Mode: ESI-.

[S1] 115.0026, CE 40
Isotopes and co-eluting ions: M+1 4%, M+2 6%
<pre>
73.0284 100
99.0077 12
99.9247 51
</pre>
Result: Not annotated. Elutes at 0.9 min.

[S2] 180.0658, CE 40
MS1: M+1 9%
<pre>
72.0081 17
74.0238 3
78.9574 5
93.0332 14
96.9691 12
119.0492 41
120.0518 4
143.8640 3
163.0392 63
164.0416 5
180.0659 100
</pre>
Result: Likely Tyrosine, NC(Cc1ccc(O)cc1)C(=O)O (C9H11NO3, [M-H]-). Likely class: Carboxylic acids and derivatives. Estimated probability 0.88. Elutes at 0.9 min.
Chance of each structure for C9H11NO3 [M-H]-: Tyrosine, NC(Cc1ccc(O)cc1)C(=O)O (88%) | 2-amino-3-(6-oxocyclohexa-2,4-dien-1-yl)propanoic acid, NC(CC1C=CC=CC1=O)C(=O)O (3%) | something else (9%)

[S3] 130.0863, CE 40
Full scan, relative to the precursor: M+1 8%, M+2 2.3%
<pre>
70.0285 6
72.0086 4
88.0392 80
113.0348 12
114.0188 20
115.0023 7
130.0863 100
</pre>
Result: Likely formula C6H13NO2 ([M-H]-, ion C6H12NO2-). Estimated probability 0.78. Elutes at 0.9 min.

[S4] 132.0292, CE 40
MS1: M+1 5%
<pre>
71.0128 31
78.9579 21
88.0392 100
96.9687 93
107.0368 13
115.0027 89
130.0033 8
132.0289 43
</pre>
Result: Tentatively Aspartic acid, NC(CC(=O)O)C(=O)O (C4H7NO4, [M-H]-). Likely class: Carboxylic acids and derivatives. Estimated probability 0.66. Elutes at 0.9 min.
Chance of each structure for C4H7NO4 [M-H]-: Aspartic acid, NC(CC(=O)O)C(=O)O (66%) | something else (34%)

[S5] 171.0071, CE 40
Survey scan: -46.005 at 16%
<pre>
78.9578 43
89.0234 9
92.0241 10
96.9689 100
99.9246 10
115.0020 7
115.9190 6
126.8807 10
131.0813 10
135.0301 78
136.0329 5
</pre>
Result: Tentative composition C5H4ClN4O-. This ion alone may not settle the call. Much of the strong signal is not assigned to this ion. Elutes at 0.9 min.

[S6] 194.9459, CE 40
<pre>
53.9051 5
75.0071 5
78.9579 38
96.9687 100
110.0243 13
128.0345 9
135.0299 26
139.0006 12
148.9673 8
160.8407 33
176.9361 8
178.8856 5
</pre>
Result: Reads as inorganic or metal-containing ion. Estimated probability 0.80. Elutes at 0.9 min.

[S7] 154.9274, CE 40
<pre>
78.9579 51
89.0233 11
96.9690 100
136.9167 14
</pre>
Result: Reads as inorganic or metal-containing ion. Estimated probability 0.80. Elutes at 0.9 min.

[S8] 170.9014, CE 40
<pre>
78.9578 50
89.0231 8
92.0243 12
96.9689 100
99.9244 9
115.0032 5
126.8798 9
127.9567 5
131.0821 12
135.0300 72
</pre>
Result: Reads as inorganic or metal-containing ion. Estimated probability 0.80. The spectrum may be mixed. Elutes at 0.9 min.

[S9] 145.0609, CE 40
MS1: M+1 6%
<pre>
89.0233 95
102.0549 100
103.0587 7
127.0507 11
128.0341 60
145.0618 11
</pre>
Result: Likely formula C5H10N2O3 ([M-H]-, ion C5H9N2O3-). Estimated probability 0.87. Elutes at 0.9 min.

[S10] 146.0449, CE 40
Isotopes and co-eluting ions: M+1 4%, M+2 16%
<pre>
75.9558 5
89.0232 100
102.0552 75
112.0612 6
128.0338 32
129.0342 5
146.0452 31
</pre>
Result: Likely formula C5H9NO4 ([M-H]-, ion C5H8NO4-). Estimated probability 0.89. Elutes at 1.0 min.
Chance of each structure for C5H9NO4 [M-H]-: glutamic acid, NC(CCC(=O)O)C(=O)O (39%) | something else (61%)

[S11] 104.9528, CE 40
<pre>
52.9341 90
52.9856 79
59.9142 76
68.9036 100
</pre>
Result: Reads as inorganic or metal-containing ion. Estimated probability 0.65. Elutes at 1.0 min.

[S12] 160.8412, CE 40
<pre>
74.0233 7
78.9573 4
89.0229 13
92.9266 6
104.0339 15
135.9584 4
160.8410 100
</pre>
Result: Reads as inorganic or metal-containing ion. A better scan would help confirm this. Estimated probability 0.78. Elutes at 1.0 min.

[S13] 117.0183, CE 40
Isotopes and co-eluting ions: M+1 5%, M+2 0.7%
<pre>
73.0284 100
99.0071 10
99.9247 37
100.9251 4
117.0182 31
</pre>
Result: Mass differences fit H2O to 99.0071, CO2 to 73.0284. Elutes at 1.0 min.

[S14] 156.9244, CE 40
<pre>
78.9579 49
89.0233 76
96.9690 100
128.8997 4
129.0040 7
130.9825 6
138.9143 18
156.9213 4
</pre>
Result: Reads as inorganic or metal-containing ion. Estimated probability 0.80. Elutes at 1.0 min.

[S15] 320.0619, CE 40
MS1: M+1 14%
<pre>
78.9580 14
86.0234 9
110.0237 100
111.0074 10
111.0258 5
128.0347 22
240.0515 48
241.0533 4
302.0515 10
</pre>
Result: Not annotated. Elutes at 1.0 min.

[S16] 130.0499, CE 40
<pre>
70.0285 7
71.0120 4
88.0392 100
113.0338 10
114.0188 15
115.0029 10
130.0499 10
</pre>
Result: Likely formula C5H9NO3 ([M-H]-, ion C5H8NO3-). Estimated probability 0.88. The spectrum may be mixed. Elutes at 1.0 min.
Chance of each structure for C5H9NO3 [M-H]-: N-acetylalanine, CC(=O)NC(C)C(=O)O (45%) | 2-(1-hydroxyethenylamino)propanoic acid, C=C(O)NC(C)C(=O)O (4%) | something else (51%)

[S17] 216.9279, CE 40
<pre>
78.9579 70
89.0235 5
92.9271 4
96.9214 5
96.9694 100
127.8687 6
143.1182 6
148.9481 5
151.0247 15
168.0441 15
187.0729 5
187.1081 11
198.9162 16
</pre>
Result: Mass differences fit H2O to 198.9162. Elutes at 1.0 min.

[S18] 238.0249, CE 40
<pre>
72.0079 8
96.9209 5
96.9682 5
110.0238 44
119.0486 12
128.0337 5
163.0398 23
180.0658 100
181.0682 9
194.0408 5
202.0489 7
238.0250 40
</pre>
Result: No confident match or formula. Elutes at 1.0 min.

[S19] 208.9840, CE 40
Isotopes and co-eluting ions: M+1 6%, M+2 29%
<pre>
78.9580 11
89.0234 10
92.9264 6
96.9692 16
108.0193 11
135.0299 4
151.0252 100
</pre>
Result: Not annotated. Elutes at 1.0 min.

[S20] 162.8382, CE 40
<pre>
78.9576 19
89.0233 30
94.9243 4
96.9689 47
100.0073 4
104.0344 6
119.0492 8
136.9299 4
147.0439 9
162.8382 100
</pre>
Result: No confident match or formula. Elutes at 1.0 min.

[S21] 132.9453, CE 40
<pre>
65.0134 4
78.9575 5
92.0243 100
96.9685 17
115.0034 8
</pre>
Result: Mass differences fit HCl to 96.9685. Elutes at 1.0 min.

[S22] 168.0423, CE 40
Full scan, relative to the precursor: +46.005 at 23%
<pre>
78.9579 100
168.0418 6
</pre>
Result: Tentatively Demanyl phosphate, CN(C)CCOP(=O)(O)O (C4H12NO4P, [M-H]-). Likely class: Organic phosphoric acids and derivatives. Estimated probability 0.67. Elutes at 1.0 min.
Chance of each structure for C4H12NO4P [M-H]-: Demanyl phosphate, CN(C)CCOP(=O)(O)O (67%) | something else (33%)

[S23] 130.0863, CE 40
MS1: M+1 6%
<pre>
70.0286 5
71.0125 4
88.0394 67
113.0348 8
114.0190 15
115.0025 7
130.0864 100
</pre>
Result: Likely formula C6H13NO2 ([M-H]-, ion C6H12NO2-). Estimated probability 0.78. Elutes at 1.0 min.

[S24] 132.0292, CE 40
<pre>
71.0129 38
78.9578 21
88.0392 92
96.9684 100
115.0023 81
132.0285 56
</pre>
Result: Tentatively Aspartic acid, NC(CC(=O)O)C(=O)O (C4H7NO4, [M-H]-). Likely class: Carboxylic acids and derivatives. Estimated probability 0.66. Elutes at 1.0 min.
Chance of each structure for C4H7NO4 [M-H]-: Aspartic acid, NC(CC(=O)O)C(=O)O (66%) | something else (34%)

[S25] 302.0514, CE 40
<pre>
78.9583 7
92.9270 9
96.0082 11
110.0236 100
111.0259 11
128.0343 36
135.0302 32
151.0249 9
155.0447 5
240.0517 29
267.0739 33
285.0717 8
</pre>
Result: Tentative composition C11H12NO9-. This ion alone may not settle the call. Estimated probability 0.87. Elutes at 1.0 min.

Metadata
Organism: Homo sapiens
MS platform: Thermo Orbitrap Exploris 120
Material: whole blood
Method: negative ion mode, C18
Sample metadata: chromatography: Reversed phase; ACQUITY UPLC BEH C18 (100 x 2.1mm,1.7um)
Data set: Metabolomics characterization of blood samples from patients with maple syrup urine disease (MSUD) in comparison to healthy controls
